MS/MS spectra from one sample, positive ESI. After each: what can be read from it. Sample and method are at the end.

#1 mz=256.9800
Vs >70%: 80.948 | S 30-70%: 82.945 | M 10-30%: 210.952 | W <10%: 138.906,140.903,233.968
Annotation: Reads as inorganic or metal-containing ion. Observed at 35 s.

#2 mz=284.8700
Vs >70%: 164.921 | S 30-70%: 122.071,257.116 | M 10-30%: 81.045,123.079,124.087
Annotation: Fragments with one fitting formula: 81.045 C4H5N2+. No confident formula. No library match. Observed at 42 s.

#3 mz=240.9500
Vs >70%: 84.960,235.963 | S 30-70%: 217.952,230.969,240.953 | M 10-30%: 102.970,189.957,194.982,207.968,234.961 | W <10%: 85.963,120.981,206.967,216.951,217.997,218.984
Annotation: Reads as inorganic or metal-containing ion. Observed at 33 s.

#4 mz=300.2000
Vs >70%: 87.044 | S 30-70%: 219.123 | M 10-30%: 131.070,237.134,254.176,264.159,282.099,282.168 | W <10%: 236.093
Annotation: Fragments with one fitting formula: 87.044 C4H7O2+. No confident formula. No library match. Observed at 131 s.

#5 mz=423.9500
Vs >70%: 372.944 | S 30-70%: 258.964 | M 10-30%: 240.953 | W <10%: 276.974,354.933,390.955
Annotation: Reads as inorganic or metal-containing ion. Observed at 34 s.

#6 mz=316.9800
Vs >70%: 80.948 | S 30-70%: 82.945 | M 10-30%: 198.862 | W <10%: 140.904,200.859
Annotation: Reads as inorganic or metal-containing ion. Observed at 36 s.

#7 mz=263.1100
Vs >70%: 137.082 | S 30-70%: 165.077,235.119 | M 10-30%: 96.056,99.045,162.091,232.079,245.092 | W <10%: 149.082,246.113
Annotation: Fragments with one fitting formula: 137.082 C6H9N4+, 99.045 C5H7O2+. No confident formula. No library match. Observed at 86 s.

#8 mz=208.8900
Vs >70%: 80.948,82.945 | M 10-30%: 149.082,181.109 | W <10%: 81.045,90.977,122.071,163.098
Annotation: Reads as inorganic or metal-containing ion. Observed at 37 s.

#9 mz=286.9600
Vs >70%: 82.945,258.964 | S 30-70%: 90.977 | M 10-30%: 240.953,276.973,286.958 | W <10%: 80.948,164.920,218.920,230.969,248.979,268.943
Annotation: Reads as inorganic or metal-containing ion. Observed at 35 s.

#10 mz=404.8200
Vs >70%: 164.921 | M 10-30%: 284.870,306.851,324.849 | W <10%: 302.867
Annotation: Reads as inorganic or metal-containing ion. Observed at 44 s.

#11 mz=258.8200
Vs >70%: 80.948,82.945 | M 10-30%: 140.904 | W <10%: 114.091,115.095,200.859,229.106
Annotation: Ion formula probably C4HCl6+. Observed at 39 s.

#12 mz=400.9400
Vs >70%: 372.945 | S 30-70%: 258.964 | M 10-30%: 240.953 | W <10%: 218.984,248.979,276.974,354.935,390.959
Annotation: Reads as inorganic or metal-containing ion. Observed at 34 s.

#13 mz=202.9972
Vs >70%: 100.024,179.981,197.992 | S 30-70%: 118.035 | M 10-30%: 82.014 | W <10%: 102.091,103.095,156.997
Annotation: Reads as magnesium adduct ion (MgC4H7N2O4S+). Observed at 44 s.

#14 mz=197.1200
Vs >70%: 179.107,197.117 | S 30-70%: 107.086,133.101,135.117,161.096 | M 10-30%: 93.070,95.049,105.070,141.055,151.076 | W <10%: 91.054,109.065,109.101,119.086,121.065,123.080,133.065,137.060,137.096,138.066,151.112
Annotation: C11H17O3+; most likely C11H16O3 as [M+H]+. No structure assigned. Observed at 142 s.
Chance of each structure for C11H16O3 [M+H]+: 0.29 Loliolide, CC1(C)CC(O)CC2(C)OC(=O)C=C12; 0.71 other

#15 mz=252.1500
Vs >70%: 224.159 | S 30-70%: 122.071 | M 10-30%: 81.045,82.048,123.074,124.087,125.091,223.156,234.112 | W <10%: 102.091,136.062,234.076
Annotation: Fragments with one fitting formula: 122.071 C6H8N3+, 81.045 C4H5N2+. No confident formula. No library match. Observed at 88 s.

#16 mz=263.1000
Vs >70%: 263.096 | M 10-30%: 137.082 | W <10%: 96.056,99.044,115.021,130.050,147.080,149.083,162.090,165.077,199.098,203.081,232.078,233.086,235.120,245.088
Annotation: Fragments with one fitting formula: 137.082 C6H9N4+, 99.044 C5H7O2+, 96.056 C4H6N3+. No confident formula. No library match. Observed at 93 s.

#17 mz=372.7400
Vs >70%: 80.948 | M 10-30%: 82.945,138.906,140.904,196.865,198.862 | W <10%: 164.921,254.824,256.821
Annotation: Reads as inorganic or metal-containing ion. Observed at 39 s.

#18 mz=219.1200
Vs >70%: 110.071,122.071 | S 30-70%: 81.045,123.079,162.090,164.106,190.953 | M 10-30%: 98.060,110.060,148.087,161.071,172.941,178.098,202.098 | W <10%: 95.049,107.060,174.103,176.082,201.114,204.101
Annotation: Fragments with one fitting formula: 122.071 C6H8N3+, 110.071 C5H8N3+, 110.060 C6H8NO+, 107.060 C6H7N2+, 98.060 C5H8NO+, 81.045 C4H5N2+. Possible markers: 110.071 (histidine immonium). No confident formula. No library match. Observed at 81 s.

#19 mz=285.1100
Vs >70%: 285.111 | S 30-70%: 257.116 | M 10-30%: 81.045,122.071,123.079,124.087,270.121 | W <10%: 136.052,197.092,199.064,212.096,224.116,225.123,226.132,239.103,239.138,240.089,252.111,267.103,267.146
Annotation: Precursor loses CO to 257.116. Fragments with one fitting formula: 124.087 C6H10N3+, 122.071 C6H8N3+, 81.045 C4H5N2+. No confident formula. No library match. Observed at 54 s.

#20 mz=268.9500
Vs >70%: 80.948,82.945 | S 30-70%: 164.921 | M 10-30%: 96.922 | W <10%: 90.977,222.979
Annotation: Reads as inorganic or metal-containing ion. Observed at 35 s.

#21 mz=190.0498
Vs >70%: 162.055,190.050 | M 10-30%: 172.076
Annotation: Precursor loses CO to 162.055. C10H8NO3+; most likely C10H7NO3 as [M+H]+. No structure assigned. Observed at 174 s.
Chance of each structure for C10H7NO3 [M+H]+: 0.43 Kynurenic acid, O=C(O)c1cc(=O)c2ccccc2[nH]1; 0.08 (8-hydroxyquinolin-2-yl) formate, O=COc1ccc2cccc(O)c2n1; 0.05 8-hydroxy-2-methylquinoline-5,6-dione, Cc1ccc2c(n1)C(O)=CC(=O)C2=O; 0.44 other

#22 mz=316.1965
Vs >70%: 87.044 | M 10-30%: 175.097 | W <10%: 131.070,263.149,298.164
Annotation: Ion formula probably C12H30NO8+. Observed at 156 s.

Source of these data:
Source: Pseudo-nitzschia subpacifica
Mass spectrometer: Q-Exactive
Material: culture dissolved organic matter
Extract: unfiltered
Dataset: Pseudonitzschia Metabolomes
